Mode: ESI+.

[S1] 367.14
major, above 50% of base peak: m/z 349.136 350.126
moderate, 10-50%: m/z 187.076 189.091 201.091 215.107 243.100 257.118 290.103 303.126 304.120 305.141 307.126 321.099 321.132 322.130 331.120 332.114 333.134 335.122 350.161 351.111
Reads as metal adduct ion. Confidence 0.52. RT 191 s.

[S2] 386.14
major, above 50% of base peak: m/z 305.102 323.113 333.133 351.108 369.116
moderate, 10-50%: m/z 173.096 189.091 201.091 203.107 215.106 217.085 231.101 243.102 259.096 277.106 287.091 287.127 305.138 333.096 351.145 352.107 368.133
Likely calcium adduct ion: CaC17H29NO4Cl+. Confidence 0.70. RT 192 s.

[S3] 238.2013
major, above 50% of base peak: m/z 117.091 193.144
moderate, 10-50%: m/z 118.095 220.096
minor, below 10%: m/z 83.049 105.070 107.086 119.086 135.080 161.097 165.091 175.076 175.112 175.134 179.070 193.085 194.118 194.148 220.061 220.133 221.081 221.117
No confident formula. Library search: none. RT 192 s.

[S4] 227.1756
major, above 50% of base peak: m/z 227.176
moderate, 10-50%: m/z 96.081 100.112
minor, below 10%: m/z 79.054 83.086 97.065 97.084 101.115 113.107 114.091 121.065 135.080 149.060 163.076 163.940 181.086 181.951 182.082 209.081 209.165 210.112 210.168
Fragments with one fitting formula: 113.107 C6H13N2+, 100.112 C6H14N+, 96.081 C6H10N+. No confident formula. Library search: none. RT 192 s.

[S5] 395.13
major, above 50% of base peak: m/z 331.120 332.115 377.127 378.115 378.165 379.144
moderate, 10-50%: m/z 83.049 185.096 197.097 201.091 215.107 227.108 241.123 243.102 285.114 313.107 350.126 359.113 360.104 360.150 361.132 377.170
Reads as metal adduct ion. Confidence 0.71. RT 193 s.

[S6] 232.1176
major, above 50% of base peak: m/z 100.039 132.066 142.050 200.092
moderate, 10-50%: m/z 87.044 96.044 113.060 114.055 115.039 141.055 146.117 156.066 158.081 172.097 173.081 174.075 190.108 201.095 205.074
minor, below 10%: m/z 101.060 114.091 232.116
Fragments with one fitting formula: 142.050 C6H8NO3+, 132.066 C5H10NO3+, 115.039 C5H7O3+, 114.055 C5H8NO2+, 100.039 C4H6NO2+, 87.044 C4H7O2+. No confident formula. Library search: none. RT 193 s.

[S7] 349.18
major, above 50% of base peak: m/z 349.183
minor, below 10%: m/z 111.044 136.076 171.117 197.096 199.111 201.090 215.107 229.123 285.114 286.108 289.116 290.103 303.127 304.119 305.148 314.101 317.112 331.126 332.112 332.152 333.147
Fragments with one fitting formula: 171.117 C13H15+. No confident formula. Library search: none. RT 194 s.

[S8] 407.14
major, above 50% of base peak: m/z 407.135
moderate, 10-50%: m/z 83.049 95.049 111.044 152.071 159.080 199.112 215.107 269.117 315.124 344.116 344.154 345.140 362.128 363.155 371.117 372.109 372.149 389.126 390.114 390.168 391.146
No confident formula. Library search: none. RT 196 s.

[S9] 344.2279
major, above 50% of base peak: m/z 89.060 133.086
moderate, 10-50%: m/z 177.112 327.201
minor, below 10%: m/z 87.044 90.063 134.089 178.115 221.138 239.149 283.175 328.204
Fragments with one fitting formula: 89.060 C4H9O2+. Possible markers: 89.060 (polyethylene glycol unit). No confident formula. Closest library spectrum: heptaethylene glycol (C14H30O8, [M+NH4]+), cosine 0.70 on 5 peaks; too weak to name it. RT 197 s.

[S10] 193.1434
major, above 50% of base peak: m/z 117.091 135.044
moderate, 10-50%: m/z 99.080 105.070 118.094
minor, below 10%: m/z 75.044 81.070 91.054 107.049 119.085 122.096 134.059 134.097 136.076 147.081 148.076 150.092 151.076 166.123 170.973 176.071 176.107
Fragments with one fitting formula: 122.096 C8H12N+. No confident formula. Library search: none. RT 197 s.

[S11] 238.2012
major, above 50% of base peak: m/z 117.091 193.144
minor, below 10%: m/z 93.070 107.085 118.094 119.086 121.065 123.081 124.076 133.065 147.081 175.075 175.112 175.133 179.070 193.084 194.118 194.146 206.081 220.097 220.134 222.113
No confident formula. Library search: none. RT 198 s.

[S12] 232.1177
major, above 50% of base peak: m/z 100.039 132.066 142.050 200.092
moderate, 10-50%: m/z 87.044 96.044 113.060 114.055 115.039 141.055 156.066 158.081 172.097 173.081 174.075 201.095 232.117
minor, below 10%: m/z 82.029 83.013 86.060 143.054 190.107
Fragments with one fitting formula: 142.050 C6H8NO3+, 132.066 C5H10NO3+, 115.039 C5H7O3+, 114.055 C5H8NO2+, 100.039 C4H6NO2+, 87.044 C4H7O2+, 86.060 C4H8NO+, 83.013 C4H3O2+, 82.029 C4H4NO+. No confident formula. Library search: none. RT 199 s.

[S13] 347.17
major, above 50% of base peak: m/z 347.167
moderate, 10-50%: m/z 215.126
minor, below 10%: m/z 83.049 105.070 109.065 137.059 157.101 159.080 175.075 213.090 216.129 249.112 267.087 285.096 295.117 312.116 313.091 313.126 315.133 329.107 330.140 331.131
Fragments with one fitting formula: 105.070 C8H9+. No confident formula. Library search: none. RT 200 s.

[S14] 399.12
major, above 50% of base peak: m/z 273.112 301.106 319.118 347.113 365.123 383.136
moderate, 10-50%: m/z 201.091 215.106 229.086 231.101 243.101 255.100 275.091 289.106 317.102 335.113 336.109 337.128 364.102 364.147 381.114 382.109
Likely calcium adduct ion: CaC16H25NO8+. Confidence 0.64. RT 200 s.

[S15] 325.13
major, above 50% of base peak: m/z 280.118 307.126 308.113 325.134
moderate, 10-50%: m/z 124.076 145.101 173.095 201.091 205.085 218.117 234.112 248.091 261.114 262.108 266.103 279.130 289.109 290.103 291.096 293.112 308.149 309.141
Likely calcium adduct ion: CaC13H26O5Na+. Confidence 0.71. RT 201 s.

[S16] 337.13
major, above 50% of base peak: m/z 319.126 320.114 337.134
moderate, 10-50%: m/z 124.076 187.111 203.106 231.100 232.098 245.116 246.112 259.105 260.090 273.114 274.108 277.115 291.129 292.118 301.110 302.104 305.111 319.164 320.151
No confident formula. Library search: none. RT 201 s.

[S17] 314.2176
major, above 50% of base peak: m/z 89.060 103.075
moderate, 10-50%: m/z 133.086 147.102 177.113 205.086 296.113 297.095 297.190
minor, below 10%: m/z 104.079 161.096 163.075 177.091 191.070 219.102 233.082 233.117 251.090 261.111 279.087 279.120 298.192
Fragments with one fitting formula: 89.060 C4H9O2+. Possible markers: 89.060 (polyethylene glycol unit). No confident formula. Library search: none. RT 202 s.

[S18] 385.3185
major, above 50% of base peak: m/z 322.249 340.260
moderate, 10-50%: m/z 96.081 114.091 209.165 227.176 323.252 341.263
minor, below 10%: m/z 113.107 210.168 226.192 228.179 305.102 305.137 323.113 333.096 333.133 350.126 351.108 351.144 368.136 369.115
Fragments with one fitting formula: 113.107 C6H13N2+, 96.081 C6H10N+. No confident formula. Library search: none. RT 203 s.

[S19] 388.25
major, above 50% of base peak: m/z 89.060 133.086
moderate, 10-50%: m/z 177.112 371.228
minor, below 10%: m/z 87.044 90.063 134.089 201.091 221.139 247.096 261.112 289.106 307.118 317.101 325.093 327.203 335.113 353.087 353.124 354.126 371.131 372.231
Fragments with one fitting formula: 89.060 C4H9O2+. Possible markers: 89.060 (polyethylene glycol unit). No confident formula. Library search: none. RT 203 s.

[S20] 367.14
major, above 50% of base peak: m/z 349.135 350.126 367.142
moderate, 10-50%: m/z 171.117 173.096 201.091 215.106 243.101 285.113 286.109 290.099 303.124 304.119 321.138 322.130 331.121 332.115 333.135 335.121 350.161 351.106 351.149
Reads as metal adduct ion. Confidence 0.52. RT 204 s.

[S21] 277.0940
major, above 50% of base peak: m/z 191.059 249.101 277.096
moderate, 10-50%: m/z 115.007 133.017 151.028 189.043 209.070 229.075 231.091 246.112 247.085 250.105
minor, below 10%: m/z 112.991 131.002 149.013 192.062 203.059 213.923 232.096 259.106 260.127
Likely calcium adduct ion: CaC10H21O6+. Confidence 0.94. RT 204 s.

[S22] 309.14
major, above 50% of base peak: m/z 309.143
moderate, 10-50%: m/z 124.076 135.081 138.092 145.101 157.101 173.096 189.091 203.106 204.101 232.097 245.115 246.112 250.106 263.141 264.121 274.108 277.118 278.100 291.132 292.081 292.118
Fragments with one fitting formula: 157.101 C12H13+, 145.101 C11H13+, 138.092 C8H12NO+. No confident formula. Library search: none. RT 205 s.

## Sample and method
Source given for the study: environmental samples
Mass spectrometer: Q Exactive
Preparation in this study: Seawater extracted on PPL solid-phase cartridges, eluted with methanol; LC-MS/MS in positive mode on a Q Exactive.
Extract: PPL solid-phase extraction
Material: seawater dissolved organic matter
Method: positive mode
Title: Marine DOM Hawaii K-Bay Survey
MassIVE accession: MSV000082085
